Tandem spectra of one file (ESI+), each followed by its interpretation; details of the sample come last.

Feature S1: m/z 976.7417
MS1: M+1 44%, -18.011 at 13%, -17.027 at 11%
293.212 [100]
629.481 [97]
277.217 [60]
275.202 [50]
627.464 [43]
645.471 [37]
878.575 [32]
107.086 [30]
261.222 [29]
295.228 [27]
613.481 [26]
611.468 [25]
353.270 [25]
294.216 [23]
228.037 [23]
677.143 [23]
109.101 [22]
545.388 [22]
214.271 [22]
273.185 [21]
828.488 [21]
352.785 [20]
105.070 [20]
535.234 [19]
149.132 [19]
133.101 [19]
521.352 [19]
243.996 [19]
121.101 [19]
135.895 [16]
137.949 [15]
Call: By mass alone: 149.132 C11H17+, 133.101 C10H13+, 109.101 C8H13+, 107.086 C8H11+, 105.070 C8H9+. Eluted at 3.6 min. Energy setting: 35.

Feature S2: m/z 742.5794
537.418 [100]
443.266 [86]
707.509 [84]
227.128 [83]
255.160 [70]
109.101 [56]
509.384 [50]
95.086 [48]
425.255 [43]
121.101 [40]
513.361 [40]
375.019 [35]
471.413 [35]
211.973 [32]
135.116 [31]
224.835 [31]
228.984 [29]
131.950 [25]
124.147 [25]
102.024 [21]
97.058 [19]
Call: By mass alone: 109.101 C8H13+, 95.086 C7H11+. The spectrum may be mixed. Eluted at 3.7 min. Energy setting: 35.

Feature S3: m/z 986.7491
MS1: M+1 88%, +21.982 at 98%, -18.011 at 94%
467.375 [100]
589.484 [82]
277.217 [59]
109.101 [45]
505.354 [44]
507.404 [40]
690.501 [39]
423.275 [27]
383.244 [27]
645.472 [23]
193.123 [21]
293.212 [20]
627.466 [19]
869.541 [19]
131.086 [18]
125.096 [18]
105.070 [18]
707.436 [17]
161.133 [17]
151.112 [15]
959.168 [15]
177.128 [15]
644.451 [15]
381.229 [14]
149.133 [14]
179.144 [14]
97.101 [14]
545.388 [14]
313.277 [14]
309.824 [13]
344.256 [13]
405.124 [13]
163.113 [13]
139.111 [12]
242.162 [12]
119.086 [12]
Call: By mass alone: 161.133 C12H17+, 151.112 C10H15O+, 149.133 C11H17+, 131.086 C10H11+, 125.096 C8H13O+, 119.086 C9H11+, 109.101 C8H13+, 105.070 C8H9+, 97.101 C7H13+. Eluted at 3.8 min. Energy setting: 35.

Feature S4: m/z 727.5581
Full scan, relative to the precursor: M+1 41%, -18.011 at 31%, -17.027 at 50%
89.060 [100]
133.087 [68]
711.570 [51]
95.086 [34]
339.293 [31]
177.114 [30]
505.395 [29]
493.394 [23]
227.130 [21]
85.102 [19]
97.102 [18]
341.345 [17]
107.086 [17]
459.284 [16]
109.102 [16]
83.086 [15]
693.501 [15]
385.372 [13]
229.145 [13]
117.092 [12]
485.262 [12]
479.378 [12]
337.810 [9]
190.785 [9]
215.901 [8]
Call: Best ion formula, uncertain: C38H79O12+. Eluted at 3.8 min. Energy setting: 35.

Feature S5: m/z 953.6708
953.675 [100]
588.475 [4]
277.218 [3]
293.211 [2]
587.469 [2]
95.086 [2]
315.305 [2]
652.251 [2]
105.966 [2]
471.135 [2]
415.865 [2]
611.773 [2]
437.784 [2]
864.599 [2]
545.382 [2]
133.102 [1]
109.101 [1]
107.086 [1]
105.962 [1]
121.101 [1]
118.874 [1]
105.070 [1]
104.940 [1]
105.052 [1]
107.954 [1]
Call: By mass alone: 133.102 C10H13+, 109.101 C8H13+, 107.086 C8H11+, 105.070 C8H9+, 95.086 C7H11+. The spectrum may be mixed. Eluted at 3.8 min. Energy setting: 35.

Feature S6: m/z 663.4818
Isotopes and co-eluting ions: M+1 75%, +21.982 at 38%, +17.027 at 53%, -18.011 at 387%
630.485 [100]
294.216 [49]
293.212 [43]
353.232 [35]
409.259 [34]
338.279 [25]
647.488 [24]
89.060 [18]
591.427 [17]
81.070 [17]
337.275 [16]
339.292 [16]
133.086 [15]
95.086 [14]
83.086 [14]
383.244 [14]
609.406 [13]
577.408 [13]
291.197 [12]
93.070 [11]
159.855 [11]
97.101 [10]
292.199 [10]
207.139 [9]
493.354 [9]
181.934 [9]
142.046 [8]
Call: By mass alone: 133.086 C6H13O3+, 97.101 C7H13+, 95.086 C7H11+, 93.070 C7H9+, 89.060 C4H9O2+, 83.086 C6H11+, 81.070 C6H9+. Commonly read as 89.060 (polyethylene glycol unit), though other structures fit. Eluted at 3.8 min. Energy setting: 35.

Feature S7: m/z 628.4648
89.060 [100] [C4H9O2+]
133.086 [67] [C6H13O3+]
416.259 [44]
177.112 [36] [C8H17O4+]
103.039 [34] [C4H7O3+]
293.211 [32] [C18H29O3+]
415.255 [28] [C18H39O10+]
97.101 [26] [C7H13+]
81.070 [26] [C6H9+]
497.541 [23]
100.999 [23]
346.107 [23]
242.219 [23]
225.833 [22]
106.909 [20]
87.972 [20]
Call: Best ion formula, uncertain: C31H66NO11+. This spectrum alone may not be enough to confirm it. Eluted at 3.8 min. Energy setting: 35.
Structure candidates for C31H62O11 [M+NH4]+, most likely first: 0.41 CCCCCCCCCCCCCOCCOCCOCCOCCOCCOCCOCCOCCOCC(=O)O; 0.59 none of these

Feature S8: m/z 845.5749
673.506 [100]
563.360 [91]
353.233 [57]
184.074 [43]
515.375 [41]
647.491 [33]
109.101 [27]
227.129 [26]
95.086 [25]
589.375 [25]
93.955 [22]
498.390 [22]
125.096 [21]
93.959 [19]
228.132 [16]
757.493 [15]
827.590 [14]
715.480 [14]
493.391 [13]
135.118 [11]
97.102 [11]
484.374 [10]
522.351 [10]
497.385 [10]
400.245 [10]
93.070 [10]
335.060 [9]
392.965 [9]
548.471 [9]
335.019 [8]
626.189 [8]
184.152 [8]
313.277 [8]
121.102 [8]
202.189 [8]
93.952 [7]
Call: By mass alone: 125.096 C8H13O+, 109.101 C8H13+, 97.102 C7H13+, 95.086 C7H11+, 93.070 C7H9+. The spectrum may be mixed. Eluted at 3.8 min. Energy setting: 35.

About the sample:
Source: Homo sapiens
Mass spectrometer: Obitrap ID-X Tribrid
Time: 2-10 days (fresh, pre-placement)
Clinical group: deceased body donor
Method: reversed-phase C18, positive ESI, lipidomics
Decomposition stage: Fresh
Material: tibial bone
Dataset: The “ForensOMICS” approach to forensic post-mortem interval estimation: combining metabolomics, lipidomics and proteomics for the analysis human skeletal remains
